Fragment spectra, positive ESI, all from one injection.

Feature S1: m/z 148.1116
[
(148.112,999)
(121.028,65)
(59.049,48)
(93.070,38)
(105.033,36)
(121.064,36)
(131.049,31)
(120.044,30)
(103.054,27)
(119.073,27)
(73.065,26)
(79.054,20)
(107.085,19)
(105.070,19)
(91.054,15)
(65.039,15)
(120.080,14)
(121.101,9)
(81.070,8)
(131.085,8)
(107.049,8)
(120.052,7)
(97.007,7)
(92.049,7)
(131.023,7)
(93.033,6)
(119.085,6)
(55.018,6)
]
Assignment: Tentative composition C10H14N+. Elutes at 1.4 min.

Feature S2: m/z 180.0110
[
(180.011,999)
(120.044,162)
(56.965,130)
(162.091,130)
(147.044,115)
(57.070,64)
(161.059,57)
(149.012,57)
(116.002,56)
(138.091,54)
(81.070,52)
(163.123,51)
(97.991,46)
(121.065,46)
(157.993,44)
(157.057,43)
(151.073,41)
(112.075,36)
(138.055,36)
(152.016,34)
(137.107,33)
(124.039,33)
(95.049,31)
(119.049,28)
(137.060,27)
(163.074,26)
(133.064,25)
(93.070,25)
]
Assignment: Ion C8H6NO2S+, likely [M+H]+ of C8H5NO2S; structure open. Elutes at 2.8 min.

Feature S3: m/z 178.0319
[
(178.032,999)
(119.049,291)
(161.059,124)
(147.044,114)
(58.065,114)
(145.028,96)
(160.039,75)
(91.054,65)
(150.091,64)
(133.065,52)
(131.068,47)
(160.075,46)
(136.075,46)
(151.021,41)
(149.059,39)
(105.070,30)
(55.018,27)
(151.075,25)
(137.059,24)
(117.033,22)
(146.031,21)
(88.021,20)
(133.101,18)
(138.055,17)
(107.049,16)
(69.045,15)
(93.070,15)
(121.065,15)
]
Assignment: Tentative composition C9H8NOS+. Elutes at 3.5 min.

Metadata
Mass spectrometer: Q Exactive
Time: 3 weeks
Method: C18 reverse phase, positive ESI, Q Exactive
Extract: ethyl acetate
Material: fungal culture extract
Run type: medium control
Project: Chemical and Genetic Fungal Diversity
